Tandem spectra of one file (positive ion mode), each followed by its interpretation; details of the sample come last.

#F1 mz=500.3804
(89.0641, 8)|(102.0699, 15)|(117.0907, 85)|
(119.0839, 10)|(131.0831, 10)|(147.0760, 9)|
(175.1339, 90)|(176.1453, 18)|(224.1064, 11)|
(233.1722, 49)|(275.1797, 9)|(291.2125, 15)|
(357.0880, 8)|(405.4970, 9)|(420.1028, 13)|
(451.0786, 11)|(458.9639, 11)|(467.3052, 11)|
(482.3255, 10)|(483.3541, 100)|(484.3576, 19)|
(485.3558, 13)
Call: Mass differences fit NH3 to 483.3541. Fragments with one fitting formula: 147.0760 C5H11N2O3+. Candidate ion formulas, none certain: C28H51N3NaO3+ (49% of fragment height). The first would be C28H51N3O3 as [M+Na]+. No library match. Retention time: 4.5 min.

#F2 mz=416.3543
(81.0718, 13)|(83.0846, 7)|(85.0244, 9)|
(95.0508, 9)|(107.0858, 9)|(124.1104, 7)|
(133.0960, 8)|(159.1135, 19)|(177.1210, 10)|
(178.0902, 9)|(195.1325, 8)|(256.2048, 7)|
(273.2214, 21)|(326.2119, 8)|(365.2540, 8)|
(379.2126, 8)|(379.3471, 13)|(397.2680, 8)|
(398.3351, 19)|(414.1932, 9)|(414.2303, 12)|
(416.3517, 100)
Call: Best ion formula, uncertain: C27H46NO2+. This scan alone may not settle the call. Retention time: 4.7 min.

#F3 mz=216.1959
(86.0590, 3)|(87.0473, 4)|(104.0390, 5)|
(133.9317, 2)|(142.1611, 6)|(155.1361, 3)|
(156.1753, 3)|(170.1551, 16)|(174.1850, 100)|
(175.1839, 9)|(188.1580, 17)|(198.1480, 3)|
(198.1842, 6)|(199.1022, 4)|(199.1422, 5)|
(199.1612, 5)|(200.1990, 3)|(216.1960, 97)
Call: Mass differences fit C2H2O to 174.1850, C2H6O to 170.1551. C12H26NO2+; most likely C12H25NO2 as [M+H]+. No structure assigned. This scan alone may not settle the call. Retention time: 4.6 min.
Candidates for C12H25NO2 [M+H]+, with the chance of each: CC(=O)NCCCCCCCCCCO (in silico) 13%; CCCCCCCCN(CCO)C(C)=O (in silico) 5%; other 82%

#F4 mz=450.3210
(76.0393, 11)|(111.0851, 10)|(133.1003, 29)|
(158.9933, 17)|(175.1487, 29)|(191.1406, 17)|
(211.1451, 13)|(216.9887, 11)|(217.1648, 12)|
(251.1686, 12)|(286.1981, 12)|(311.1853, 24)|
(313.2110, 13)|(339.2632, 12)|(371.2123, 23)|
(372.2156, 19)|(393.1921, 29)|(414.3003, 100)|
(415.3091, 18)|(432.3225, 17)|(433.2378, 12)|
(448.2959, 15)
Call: Mass differences fit 2 H2O to 414.3003. The ion is C26H44NO5+. Some main peaks are unassigned, so the spectrum may be mixed. Retention time: 4.8 min.

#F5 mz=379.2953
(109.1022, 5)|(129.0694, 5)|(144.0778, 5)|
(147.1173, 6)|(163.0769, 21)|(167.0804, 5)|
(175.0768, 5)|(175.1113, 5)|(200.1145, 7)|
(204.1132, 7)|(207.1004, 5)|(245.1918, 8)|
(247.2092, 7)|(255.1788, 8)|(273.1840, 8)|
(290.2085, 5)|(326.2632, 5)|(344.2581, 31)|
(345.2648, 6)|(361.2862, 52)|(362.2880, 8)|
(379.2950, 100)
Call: Mass differences fit H2O to 361.2862, H2O + NH3 to 344.2581. Best ion formula, uncertain: C22H39N2O3+. Retention time: 4.5 min.

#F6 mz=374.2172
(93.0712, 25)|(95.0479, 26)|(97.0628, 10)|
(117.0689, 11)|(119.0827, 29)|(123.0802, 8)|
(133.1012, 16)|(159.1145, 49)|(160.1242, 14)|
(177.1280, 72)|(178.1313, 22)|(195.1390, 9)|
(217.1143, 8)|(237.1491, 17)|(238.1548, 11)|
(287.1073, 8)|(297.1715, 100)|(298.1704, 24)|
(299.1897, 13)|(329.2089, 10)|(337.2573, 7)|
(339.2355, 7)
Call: Best ion formula, uncertain: C18H32NO7+. Retention time: 4.6 min.

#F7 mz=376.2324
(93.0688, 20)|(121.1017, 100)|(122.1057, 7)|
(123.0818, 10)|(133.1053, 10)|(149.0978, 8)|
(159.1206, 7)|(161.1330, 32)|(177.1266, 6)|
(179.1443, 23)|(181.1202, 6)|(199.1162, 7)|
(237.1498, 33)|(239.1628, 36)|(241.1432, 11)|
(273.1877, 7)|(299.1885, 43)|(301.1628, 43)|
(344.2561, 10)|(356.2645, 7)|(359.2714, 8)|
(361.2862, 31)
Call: The ion is C18H34NO7+. This scan alone may not settle the call. Retention time: 4.7 min.

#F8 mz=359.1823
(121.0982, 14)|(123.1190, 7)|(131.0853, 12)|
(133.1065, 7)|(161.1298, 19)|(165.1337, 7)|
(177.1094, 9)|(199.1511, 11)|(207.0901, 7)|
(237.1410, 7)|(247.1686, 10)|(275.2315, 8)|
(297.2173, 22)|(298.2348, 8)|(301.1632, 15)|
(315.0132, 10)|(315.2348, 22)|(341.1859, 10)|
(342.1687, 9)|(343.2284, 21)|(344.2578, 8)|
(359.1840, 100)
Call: Fragments with one fitting formula: 131.0853 C10H11+. Formula: undetermined. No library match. Retention time: 4.8 min.

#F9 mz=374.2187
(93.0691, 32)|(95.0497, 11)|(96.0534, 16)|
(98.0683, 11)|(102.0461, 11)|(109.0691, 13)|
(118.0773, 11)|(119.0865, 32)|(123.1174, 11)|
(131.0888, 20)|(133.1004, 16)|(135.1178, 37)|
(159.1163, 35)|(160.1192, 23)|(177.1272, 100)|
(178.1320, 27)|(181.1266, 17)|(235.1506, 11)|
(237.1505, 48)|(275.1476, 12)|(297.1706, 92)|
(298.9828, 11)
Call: The ion is C18H32NO7+. This scan alone may not settle the call. Retention time: 4.6 min.

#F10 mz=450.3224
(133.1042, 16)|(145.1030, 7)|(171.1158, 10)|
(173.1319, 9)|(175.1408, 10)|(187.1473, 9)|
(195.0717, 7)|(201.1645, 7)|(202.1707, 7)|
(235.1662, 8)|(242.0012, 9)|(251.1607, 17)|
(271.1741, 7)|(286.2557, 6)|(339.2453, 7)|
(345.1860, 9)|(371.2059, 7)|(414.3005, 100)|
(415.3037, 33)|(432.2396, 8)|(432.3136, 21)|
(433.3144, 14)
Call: Mass differences fit H2O to 432.3136, 2 H2O to 414.3005. C26H44NO5+; most likely C26H43NO5 as [M+H]+. No structure assigned. Retention time: 4.8 min.

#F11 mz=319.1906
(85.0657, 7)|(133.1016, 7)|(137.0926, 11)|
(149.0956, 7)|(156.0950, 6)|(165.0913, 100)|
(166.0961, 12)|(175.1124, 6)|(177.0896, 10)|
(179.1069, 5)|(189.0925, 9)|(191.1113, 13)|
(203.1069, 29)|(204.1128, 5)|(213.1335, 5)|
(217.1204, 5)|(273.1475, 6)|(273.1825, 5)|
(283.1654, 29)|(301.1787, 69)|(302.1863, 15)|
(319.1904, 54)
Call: The ion is C19H27O4+. This scan alone may not settle the call. Retention time: 4.7 min.

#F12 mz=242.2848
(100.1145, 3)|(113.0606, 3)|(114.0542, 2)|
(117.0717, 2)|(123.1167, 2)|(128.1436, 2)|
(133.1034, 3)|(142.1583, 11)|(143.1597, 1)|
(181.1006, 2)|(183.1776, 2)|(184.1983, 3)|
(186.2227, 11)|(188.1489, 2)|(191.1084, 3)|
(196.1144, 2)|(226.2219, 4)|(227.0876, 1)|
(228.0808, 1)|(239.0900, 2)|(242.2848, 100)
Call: Mass differences fit C4H8 to 186.2227. [M]+ of C16H36N: Tetrabutylammonium, CCCC[N+](CCCC)(CCCC)CCCC, or an isomer much like it. Retention time: 4.5 min.

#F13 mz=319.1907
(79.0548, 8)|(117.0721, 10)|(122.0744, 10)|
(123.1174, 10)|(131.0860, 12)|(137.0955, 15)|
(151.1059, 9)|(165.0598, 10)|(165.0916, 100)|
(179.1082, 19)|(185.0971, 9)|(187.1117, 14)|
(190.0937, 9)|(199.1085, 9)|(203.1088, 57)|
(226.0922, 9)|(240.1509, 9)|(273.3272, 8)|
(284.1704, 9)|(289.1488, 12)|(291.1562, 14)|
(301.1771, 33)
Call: The ion is C19H27O4+. Retention time: 4.8 min.

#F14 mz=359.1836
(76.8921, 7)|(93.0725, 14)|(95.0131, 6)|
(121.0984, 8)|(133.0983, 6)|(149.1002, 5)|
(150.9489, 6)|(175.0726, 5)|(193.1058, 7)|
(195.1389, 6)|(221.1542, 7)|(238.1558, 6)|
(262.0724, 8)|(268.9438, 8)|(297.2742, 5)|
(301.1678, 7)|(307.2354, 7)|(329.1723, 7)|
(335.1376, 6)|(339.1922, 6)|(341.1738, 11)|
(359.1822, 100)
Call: Mass differences fit H2O to 341.1738, CH2O to 329.1723. Best ion formula, uncertain: C19H28NaO5+. This spectrum alone may not be enough to confirm it. Retention time: 4.7 min.

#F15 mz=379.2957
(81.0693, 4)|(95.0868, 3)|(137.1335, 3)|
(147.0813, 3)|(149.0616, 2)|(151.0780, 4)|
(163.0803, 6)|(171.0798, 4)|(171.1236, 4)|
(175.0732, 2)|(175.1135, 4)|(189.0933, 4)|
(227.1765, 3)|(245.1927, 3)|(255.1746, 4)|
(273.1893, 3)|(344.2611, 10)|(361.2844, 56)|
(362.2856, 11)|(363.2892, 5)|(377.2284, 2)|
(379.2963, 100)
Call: Mass differences fit H2O to 361.2844. Best ion formula, uncertain: C22H39N2O3+. This scan alone may not settle the call. Retention time: 4.5 min.

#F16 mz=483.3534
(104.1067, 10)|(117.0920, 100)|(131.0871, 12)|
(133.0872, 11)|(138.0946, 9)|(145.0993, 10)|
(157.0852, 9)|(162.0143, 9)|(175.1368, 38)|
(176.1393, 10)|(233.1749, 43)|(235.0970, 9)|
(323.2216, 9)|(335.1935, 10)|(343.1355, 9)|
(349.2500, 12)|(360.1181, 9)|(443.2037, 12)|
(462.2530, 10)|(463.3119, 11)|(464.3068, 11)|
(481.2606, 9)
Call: [M+H]+ of C24H50O9; best candidate, uncertain: PPG (8), CC(O)COC(C)COC(C)COC(C)COC(C)COC(C)COC(C)COC(C)CO. Retention time: 4.5 min.
Candidates for C24H50O9 [M+H]+, with the chance of each: PPG (8), CC(O)COC(C)COC(C)COC(C)COC(C)COC(C)COC(C)COC(C)CO 52%; CC(O)COC(C)COC(C)COC(C)COCC(C)OCC(C)OCC(C)OCC(C)O 5%; other 43%

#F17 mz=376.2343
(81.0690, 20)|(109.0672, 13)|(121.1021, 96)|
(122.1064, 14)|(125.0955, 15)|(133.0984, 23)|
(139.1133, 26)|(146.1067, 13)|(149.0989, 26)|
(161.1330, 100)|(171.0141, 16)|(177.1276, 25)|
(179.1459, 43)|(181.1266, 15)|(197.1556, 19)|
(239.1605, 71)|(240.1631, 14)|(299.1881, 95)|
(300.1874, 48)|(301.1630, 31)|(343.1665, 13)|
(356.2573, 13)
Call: Best ion formula, uncertain: C18H34NO7+. This scan alone may not settle the call. Some main peaks are unassigned, so the spectrum may be mixed. Retention time: 4.8 min.

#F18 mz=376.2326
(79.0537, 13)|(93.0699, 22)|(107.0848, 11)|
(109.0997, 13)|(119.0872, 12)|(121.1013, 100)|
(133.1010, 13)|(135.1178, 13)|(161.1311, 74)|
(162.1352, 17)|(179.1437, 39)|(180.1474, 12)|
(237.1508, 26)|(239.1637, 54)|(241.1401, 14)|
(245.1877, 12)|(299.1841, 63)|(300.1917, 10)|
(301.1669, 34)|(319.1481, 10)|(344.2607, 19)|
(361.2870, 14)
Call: The ion is C18H34NO7+. This scan alone may not settle the call. Retention time: 4.8 min.

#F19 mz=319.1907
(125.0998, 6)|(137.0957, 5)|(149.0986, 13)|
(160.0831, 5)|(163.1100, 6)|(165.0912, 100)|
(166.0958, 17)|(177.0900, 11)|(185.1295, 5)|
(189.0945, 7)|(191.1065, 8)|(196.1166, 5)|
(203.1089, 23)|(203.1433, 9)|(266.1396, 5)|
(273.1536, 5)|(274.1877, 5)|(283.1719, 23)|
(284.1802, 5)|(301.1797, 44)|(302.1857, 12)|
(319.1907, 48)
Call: Mass differences fit H2O to 301.1797. The ion is C19H27O4+. This scan alone may not settle the call. Retention time: 4.8 min.

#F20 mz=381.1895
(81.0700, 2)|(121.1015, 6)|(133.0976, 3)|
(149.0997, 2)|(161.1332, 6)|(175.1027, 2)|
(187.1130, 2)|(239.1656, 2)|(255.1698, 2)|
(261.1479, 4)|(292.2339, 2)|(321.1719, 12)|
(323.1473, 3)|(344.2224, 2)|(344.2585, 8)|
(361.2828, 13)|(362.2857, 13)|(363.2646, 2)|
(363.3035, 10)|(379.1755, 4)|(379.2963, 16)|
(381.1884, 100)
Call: Best ion formula, uncertain: C18H30NaO7+. This scan alone may not settle the call. Retention time: 4.8 min.

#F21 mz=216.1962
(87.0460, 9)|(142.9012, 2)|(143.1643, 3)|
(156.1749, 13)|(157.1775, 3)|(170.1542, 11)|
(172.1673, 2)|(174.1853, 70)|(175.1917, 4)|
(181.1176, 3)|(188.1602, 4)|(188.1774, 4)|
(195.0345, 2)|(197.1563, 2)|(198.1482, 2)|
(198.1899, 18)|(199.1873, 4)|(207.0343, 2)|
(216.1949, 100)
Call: Mass differences fit C2H2O to 174.1853, C2H6O to 170.1542, C2H4O2 to 156.1749. C12H26NO2+; most likely C12H25NO2 as [M+H]+. No structure assigned. This scan alone may not settle the call. Retention time: 4.6 min.
Candidates for C12H25NO2 [M+H]+, with the chance of each: CC(=O)NCCCCCCCCCCO (in silico) 13%; CCCCCCCCN(CCO)C(C)=O (in silico) 5%; other 82%

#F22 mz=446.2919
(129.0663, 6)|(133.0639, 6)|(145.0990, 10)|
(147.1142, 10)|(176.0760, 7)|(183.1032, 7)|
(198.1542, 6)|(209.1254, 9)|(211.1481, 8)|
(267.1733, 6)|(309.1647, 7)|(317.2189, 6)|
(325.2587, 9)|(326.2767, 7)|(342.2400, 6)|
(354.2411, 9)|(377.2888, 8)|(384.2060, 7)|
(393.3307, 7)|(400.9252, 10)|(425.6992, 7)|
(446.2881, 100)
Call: Best ion formula, uncertain: C26H40NO5+. This scan alone may not settle the call. Retention time: 4.7 min.

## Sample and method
Species: Homo sapiens
Instrument: maXis
Study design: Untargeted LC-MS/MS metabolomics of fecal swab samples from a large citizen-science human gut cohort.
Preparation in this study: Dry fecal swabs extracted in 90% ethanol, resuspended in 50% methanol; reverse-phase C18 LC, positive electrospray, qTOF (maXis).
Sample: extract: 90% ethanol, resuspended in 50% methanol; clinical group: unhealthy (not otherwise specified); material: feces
Data set: AmericanGut3K dataset
Repository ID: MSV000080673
